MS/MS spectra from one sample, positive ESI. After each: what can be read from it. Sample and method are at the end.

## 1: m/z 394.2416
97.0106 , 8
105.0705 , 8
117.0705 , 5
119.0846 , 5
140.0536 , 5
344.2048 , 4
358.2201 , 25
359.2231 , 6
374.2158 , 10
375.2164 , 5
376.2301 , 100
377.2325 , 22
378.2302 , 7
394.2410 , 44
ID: Ion formula probably C22H36NO3S+. This scan alone may not settle the call. (p = 0.82). It comes off at 174 s.
Peak assignments: 97.0106 = C5H5S+ | 105.0705 = C8H9+ | 117.0705 = C9H9+ | 119.0846 = C9H11+ | 140.0536 = C7H10NS+ | 358.2201 = C22H32NOS+ (2 H2O lost) | 376.2301 = C22H34NO2S+ (H2O lost) | 394.2410 = C22H36NO3S+ precursor

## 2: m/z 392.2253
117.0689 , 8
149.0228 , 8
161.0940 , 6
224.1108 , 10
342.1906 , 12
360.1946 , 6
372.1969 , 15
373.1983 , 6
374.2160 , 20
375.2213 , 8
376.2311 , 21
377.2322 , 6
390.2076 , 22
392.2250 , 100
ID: Ion formula probably C22H34NO3S+. It comes off at 179 s.

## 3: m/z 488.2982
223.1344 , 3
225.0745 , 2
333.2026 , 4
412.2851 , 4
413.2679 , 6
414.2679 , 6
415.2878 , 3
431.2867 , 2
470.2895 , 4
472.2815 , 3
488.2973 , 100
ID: Ion formula probably C26H43NNaO6+. (p = 0.85). It comes off at 182 s.
Peak assignments: 333.2026 = C18H30NaO4+ (C8H13NO2 lost) | 412.2851 = C26H38NO3+ (H5NaO3 lost) | 470.2895 = C26H41NNaO5+ (H2O lost) | 472.2815 = C26H41NaO6+• | 488.2973 = C26H43NNaO6+ precursor

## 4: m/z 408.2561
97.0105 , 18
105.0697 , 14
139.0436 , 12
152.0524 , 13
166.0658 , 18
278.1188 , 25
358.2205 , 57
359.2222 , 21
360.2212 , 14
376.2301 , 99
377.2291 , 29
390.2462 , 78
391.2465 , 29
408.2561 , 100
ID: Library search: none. Tentative formulas, best first: C23H38NO3S+ (65% of fragment height). Losses from the precursor: H2O to 390.2462, CH4O to 376.2301. Small ions: 105.0697 C8H9+. It comes off at 184 s.

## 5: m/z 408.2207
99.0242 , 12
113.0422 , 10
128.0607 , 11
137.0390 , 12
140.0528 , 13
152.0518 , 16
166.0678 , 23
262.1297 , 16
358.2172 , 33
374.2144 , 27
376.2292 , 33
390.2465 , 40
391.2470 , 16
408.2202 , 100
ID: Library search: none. Formula: undetermined. It comes off at 185 s.

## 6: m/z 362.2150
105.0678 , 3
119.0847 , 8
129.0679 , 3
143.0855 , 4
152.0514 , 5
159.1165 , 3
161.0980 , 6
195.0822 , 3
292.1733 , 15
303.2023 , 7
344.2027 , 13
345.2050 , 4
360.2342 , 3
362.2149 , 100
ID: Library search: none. Tentative formulas, best first: C15H33NNaO7+ (60% of fragment height). Losses from the precursor: H2O to 344.2027. Small ions: 159.1165 C12H15+, 143.0855 C11H11+, 119.0847 C9H11+. It comes off at 186 s.

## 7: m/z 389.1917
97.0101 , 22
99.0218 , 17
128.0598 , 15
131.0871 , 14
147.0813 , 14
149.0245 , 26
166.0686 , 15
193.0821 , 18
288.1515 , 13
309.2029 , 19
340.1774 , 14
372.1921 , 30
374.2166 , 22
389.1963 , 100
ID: Ion formula probably C20H30NaO6+. This scan alone may not settle the call. It comes off at 189 s.

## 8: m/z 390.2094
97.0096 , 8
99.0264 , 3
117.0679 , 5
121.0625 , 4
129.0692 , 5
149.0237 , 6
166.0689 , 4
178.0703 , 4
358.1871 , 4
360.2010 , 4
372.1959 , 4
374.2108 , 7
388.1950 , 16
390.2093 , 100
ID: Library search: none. Formula: undetermined. Small ions: 129.0692 C10H9+. It comes off at 192 s.

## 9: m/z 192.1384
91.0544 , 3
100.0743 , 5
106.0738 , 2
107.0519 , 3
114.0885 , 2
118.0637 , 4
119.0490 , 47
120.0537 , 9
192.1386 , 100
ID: Ion formula C12H18NO+; adduct and structure open. This scan alone may not settle the call. (p = 0.98). It comes off at 193 s.
Peak assignments: 91.0544 = C7H7+ (C5H11NO lost) | 119.0490 = C8H7O+ (C4H11N lost) | 192.1386 = C12H18NO+ precursor

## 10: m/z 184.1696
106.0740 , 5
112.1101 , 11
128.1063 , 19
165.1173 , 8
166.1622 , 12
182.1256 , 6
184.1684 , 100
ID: C11H22NO+; most likely C11H21NO as [M+H]+. No structure assigned. It comes off at 194 s.

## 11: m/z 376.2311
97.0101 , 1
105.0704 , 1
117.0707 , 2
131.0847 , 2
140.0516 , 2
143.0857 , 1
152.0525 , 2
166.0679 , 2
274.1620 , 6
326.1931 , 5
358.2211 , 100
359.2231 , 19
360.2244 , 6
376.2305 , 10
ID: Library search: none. Tentative formulas, best first: C16H35NNaO7+ (58% of fragment height); C22H34NO2S+ (71% of fragment height). Top candidate: [M+Na]+ of C16H35NO7. If C16H35NNaO7+: assigned ions: 358.2211 C16H33NNaO6+, 274.1620 C11H25NNaO5+. Losses from the precursor: H2O to 358.2211. It comes off at 195 s.

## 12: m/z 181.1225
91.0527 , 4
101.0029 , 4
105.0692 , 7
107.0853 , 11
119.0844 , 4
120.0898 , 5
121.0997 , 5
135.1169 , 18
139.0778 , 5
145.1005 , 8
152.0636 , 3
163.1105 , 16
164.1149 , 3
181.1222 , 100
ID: [M+H]+ of C11H16O2; best candidate, uncertain: Dihydroactinidiolide, CC1(C)CCCC2(C)OC(=O)C=C12. This scan alone may not settle the call. (p = 0.69). It comes off at 195 s.
Peak assignments: 105.0692 = C8H9+ (C3H8O2 lost) | 107.0853 = C8H11+ (C3H6O2 lost) | 119.0844 = C9H11+ (C2H6O2 lost) | 135.1169 = C10H15+ (CH2O2 lost) | 145.1005 = C11H13+ (2 H2O lost) | 163.1105 = C11H15O+ (H2O lost) | 181.1222 = C11H17O2+ precursor
Possible structures for C11H16O2 [M+H]+ (probability): Dihydroactinidiolide, CC1(C)CCCC2(C)OC(=O)C=C12 (69%) | 3,6,6-trimethyl-4,5,7,7a-tetrahydro-1-benzofuran-2-one, CC1=C2CCC(C)(C)CC2OC1=O (6%) | 3,4-dimethyl-1-oxaspiro[4.5]dec-3-en-2-one, CC1=C(C)C2(CCCCC2)OC1=O (4%) | other (21%)

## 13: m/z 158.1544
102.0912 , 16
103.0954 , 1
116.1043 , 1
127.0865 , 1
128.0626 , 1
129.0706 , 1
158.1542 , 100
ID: C9H20NO+; most likely C9H19NO as [M+H]+. No structure assigned. This scan alone may not settle the call. (p = 0.84). It comes off at 199 s.
Peak assignments: 102.0912 = C5H12NO+ (C4H8 lost) | 158.1542 = C9H20NO+ precursor

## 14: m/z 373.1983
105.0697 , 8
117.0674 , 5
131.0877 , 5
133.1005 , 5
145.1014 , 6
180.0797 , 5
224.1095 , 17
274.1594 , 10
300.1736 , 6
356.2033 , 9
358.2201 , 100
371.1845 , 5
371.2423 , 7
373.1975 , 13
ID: Ion formula probably C20H30NaO5+. Some main peaks are unassigned, so the spectrum may be mixed. It comes off at 201 s.

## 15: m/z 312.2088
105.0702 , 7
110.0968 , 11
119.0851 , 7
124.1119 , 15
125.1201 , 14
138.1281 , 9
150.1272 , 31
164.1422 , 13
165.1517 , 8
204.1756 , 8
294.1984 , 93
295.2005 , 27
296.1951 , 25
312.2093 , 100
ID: Ion formula probably C18H31ClNO+. (p = 0.59). It comes off at 201 s.
Peak assignments: 105.0702 = C8H9+ | 110.0968 = C7H12N+ | 119.0851 = C9H11+ (C9H20ClNO lost) | 124.1119 = C8H14N+ (C10H17ClO lost) | 138.1281 = C9H16N+ (C9H15ClO lost) | 150.1272 = C10H16N+ (C8H15ClO lost) | 164.1422 = C11H18N+ (C7H13ClO lost) | 204.1756 = C14H22N+ (C4H9ClO lost) | 294.1984 = C18H29ClN+ (H2O lost) | 312.2093 = C18H31ClNO+ precursor

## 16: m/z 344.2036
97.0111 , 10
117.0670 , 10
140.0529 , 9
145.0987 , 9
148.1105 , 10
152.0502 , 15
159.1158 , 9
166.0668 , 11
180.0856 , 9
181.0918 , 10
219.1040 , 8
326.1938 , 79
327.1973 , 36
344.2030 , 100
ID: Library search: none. Formula: undetermined. Losses from the precursor: H2O to 326.1938. It comes off at 203 s.

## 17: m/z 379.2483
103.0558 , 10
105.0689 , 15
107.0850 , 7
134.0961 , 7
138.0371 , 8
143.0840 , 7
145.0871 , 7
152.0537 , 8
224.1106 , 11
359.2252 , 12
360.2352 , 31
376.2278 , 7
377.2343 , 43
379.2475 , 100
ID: Ion formula probably C22H35O5+. This scan alone may not settle the call. It comes off at 204 s.

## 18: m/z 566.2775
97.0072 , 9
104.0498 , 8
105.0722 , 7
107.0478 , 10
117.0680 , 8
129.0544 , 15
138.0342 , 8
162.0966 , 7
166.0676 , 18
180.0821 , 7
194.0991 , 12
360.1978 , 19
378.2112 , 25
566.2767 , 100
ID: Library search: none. Formula: undetermined. Small ions: 104.0498 C7H6N+. It comes off at 206 s.

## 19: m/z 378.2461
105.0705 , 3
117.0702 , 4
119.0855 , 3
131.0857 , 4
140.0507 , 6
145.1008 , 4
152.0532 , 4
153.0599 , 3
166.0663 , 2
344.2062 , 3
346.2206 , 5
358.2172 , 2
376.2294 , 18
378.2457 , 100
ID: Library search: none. Formula: undetermined. Losses from the precursor: CH4O to 346.2206. Small ions: 145.1008 C11H13+, 131.0857 C10H11+, 119.0855 C9H11+, 117.0702 C9H9+, 105.0705 C8H9+. It comes off at 212 s.

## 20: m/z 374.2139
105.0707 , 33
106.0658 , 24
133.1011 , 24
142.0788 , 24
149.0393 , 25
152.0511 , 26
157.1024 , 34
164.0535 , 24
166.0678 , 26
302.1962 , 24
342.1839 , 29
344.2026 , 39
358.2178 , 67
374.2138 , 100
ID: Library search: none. Formula: undetermined. Losses from the precursor: CH2O to 344.2026. Small ions: 133.1011 C10H13+, 106.0658 C7H8N+, 105.0707 C8H9+. It comes off at 213 s.

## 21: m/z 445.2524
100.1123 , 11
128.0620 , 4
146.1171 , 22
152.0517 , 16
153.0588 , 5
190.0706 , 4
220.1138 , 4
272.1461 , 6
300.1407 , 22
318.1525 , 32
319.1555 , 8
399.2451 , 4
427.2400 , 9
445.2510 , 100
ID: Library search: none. Formula: undetermined. Losses from the precursor: H2O to 427.2400, CH2O2 to 399.2451. Small ions: 100.1123 C6H14N+. It comes off at 217 s.

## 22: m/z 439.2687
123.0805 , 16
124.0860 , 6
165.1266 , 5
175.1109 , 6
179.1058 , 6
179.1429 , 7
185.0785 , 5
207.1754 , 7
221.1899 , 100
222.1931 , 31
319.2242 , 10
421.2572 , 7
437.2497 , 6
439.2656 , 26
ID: Ion formula probably C24H39O7+. (p = 0.64). It comes off at 217 s.
Peak assignments: 123.0805 = C8H11O+ | 165.1266 = C11H17O+ | 175.1109 = C12H15O+ | 179.1058 = C11H15O2+ | 179.1429 = C12H19O+ | 207.1754 = C14H23O+ | 221.1899 = C15H25O+ | 421.2572 = C24H37O6+ (H2O lost) | 439.2656 = C24H39O7+ precursor

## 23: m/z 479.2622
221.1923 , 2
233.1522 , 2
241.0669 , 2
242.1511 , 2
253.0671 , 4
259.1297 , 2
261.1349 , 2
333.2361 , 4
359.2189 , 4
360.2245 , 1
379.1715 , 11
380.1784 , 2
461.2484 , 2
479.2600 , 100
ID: Ion formula probably C24H40NaO8+. (p = 0.73). It comes off at 218 s.
Peak assignments: 241.0669 = C9H14NaO6+ | 253.0671 = C10H14NaO6+ | 259.1297 = C14H20NaO3+ | 261.1349 = C12H21O6+ | 359.2189 = C20H32NaO4+ (C4H8O4 lost) | 379.1715 = C18H28NaO7+ (C6H12O lost) | 380.1784 = C18H29NaO7+• | 461.2484 = C24H38NaO7+ (H2O lost) | 479.2600 = C24H40NaO8+ precursor

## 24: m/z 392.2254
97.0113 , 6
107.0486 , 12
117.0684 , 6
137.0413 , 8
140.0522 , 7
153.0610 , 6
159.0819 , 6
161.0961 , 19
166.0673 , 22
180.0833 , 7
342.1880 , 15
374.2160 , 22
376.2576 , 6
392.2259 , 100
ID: Ion formula probably C22H34NO3S+. (p = 0.70). It comes off at 221 s.
Peak assignments: 97.0113 = C5H5S+ | 107.0486 = C7H7O+ | 137.0413 = C8H9S+ | 140.0522 = C7H10NS+ | 153.0610 = C8H11NS+• | 161.0961 = C11H13O+ | 166.0673 = C9H12NS+ | 180.0833 = C10H14NS+ | 342.1880 = C21H28NOS+ (CH6O2 lost) | 374.2160 = C22H32NO2S+ (H2O lost) | 392.2259 = C22H34NO3S+ precursor

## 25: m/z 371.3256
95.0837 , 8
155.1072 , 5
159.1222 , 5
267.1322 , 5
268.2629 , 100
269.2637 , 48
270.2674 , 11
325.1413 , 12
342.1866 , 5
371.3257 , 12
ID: Ion formula probably C21H43N2O3+. (p = 0.77). It comes off at 227 s.
Peak assignments: 155.1072 = C9H15O2+ | 268.2629 = C17H34NO+ (C4H9NO2 lost) | 371.3257 = C21H43N2O3+ precursor

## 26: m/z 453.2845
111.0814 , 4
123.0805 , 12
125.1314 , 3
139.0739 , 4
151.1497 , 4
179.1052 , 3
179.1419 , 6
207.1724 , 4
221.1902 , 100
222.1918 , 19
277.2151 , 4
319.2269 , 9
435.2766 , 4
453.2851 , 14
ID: Ion formula probably C25H41O7+. (p = 0.51). It comes off at 228 s.
Peak assignments: 123.0805 = C8H11O+ | 179.1419 = C12H19O+ | 221.1902 = C15H25O+ | 319.2269 = C20H31O3+ (C5H10O4 lost) | 453.2851 = C25H41O7+ precursor

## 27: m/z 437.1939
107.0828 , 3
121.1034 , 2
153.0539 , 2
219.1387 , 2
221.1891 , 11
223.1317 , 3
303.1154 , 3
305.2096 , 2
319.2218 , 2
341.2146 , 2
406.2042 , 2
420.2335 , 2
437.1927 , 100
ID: Ion formula probably C24H30NaO6+. This scan alone may not settle the call. (p = 0.81). It comes off at 232 s.
Peak assignments: 153.0539 = C8H9O3+ | 219.1387 = C14H19O2+ | 221.1891 = C15H25O+ | 437.1927 = C24H30NaO6+ precursor

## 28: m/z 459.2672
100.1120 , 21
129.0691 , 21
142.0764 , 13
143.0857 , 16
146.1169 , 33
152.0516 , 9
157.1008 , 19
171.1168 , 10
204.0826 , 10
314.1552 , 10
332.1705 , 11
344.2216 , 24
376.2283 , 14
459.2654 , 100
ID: Ion formula probably C26H39N2O3S+. This scan alone may not settle the call. (p = 0.71). It comes off at 234 s.
Peak assignments: 100.1120 = C6H14N+ | 129.0691 = C10H9+ | 143.0857 = C11H11+ | 146.1169 = C7H16NO2+ | 157.1008 = C12H13+ | 171.1168 = C13H15+ | 314.1552 = C19H24NOS+ (C7H15NO2 lost) | 344.2216 = C21H30NO3+ (C5H9NS lost) | 459.2654 = C26H39N2O3S+ precursor

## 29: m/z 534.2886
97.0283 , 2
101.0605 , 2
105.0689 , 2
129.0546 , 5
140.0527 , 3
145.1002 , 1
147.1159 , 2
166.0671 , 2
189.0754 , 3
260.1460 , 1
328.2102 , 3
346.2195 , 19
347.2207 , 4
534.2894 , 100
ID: Ion formula probably C29H44NO6S+. (p = 0.70). It comes off at 241 s.
Peak assignments: 97.0283 = C5H5O2+ | 101.0605 = C5H9O2+ | 105.0689 = C8H9+ | 129.0546 = C6H9O3+ | 140.0527 = C7H10NS+ | 145.1002 = C11H13+ | 147.1159 = C11H15+ | 189.0754 = C8H13O5+ | 260.1460 = C16H22NS+ | 346.2195 = C21H32NOS+ (C8H12O5 lost) | 534.2894 = C29H44NO6S+ precursor

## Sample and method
Organism: Cyanobacteria
Acquired on: maXis
Dataset: Cyanobacteria Plate 32 33 34
Tags: cyanobacterial extracts
